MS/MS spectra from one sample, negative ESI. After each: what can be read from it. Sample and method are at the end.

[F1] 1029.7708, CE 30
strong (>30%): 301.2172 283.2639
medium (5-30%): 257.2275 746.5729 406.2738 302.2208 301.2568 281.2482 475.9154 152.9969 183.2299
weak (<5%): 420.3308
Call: Tentative composition C61H107NO9P-. The selected precursor is its M+1 isotope peak. Retention 1136 s.

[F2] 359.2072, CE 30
strong (>30%): 59.0138 [C2H3O2-]
medium (5-30%): 195.3042 99.0459 [C5H7O2-] 61.6710 88.6654 92.9419
Call: Ion formula C18H31O7-; adduct and structure open. The spectrum may be mixed. Retention 1136 s.

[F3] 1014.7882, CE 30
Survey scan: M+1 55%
strong (>30%): 281.2487 [C18H33O2-] 1014.7935 [precursor]
medium (5-30%): 303.2351 172.8438 534.6597
Call: Probably PE 56:6, C61H110NO8P, as [M-H]-. Retention 1136 s.

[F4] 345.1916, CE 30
strong (>30%): 59.0138 [C2H3O2-]
medium (5-30%): 113.0606 [C6H9O2-] 172.2203 103.1435 183.1367 57.0342 [C3H5O-] 227.8462
Call: Tentative composition C17H29O7-. The spectrum may be mixed. Retention 1136 s.

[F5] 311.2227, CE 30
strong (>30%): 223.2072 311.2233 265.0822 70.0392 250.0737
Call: Tentative composition C18H31O4-. The spectrum may be mixed. Retention 1136 s.

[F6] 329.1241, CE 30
strong (>30%): 59.0139 [C2H3O2-] 87.0090 [C3H3O3-]
medium (5-30%): 68.8981 75.9441 59.9759 71.0293
Call: Tentative composition C15H21O8-. A better scan would help confirm this. The spectrum may be mixed. Retention 1136 s.

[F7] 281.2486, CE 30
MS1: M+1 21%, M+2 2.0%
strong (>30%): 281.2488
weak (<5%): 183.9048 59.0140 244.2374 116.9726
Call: Tentative composition C18H33O2-. Another ion of the same compound would help confirm this. Retention 1137 s.

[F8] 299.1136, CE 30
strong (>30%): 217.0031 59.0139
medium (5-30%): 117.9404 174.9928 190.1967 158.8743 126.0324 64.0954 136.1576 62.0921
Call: Tentative composition C14H19O7-. A better scan would help confirm this. The spectrum may be mixed. Retention 1137 s.

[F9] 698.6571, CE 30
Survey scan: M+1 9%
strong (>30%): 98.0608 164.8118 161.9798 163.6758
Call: Tentative composition C43H86NO5-. The selected precursor is its M+2 isotope peak. Retention 1137 s.

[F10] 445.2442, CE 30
strong (>30%): 59.0139 [C2H3O2-] 87.0086 [C3H3O3-]
medium (5-30%): 112.9860 80.0097 249.7890
Call: Tentative composition C22H37O9-. A better scan would help confirm this. The spectrum may be mixed. Retention 1137 s.

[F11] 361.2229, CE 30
strong (>30%): 59.0138 [C2H3O2-]
medium (5-30%): 55.5221 115.2010 248.4382
Call: Ion formula C18H33O7-; adduct and structure open. A better scan would help confirm this. The spectrum may be mixed. Retention 1138 s.

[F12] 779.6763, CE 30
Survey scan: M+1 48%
strong (>30%): 737.6673 [C46H89O6- loss of C2H2O] 779.6778 [precursor]
medium (5-30%): 719.6573 [C46H87O5- loss of C2H4O2] 738.6693 607.5999 81.9636
weak (<5%): 720.6630 737.7935
Call: Tentative composition C48H91O7-. Retention 1138 s.

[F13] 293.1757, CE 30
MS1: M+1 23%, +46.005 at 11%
strong (>30%): 193.1596 [C13H21O-] 249.1868 [C16H25O2- loss of CO2] 293.1758 [precursor]
medium (5-30%): 60.4842 65.7798 179.4611
Call: Likely formula C17H26O4 ([M-H]-, ion C17H25O4-). A better scan would help confirm this. Retention 1138 s.

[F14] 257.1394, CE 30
strong (>30%): 257.1407 [precursor] 153.0925 [C9H13O2-]
medium (5-30%): 74.1006 97.0662 [C6H9O-] 249.2259 54.0225
Call: Tentative composition C13H21O5-. The spectrum may be mixed. Retention 1139 s.

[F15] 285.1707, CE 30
strong (>30%): 59.0138 [C2H3O2-] 121.0296 [C7H5O2-] 203.0332 87.0088 [C3H3O3-] 285.1712 [precursor]
medium (5-30%): 79.0077 114.9325 143.8165
Call: Tentative composition C15H25O5-. The spectrum may be mixed. Retention 1139 s.

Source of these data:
Source: Caenorhabditis elegans
Mass spectrometer: Thermo Orbitrap ID-X Tribrid
Time: day 1 adult
Material: whole worms (day 1 adults)
Medium: NGM plates with OP50, 51 mM NaCl
Genotype: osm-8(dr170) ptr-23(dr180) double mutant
Method: negative mode lipidomics, C18
Sample: sample source: C.Elegans tissue
Title: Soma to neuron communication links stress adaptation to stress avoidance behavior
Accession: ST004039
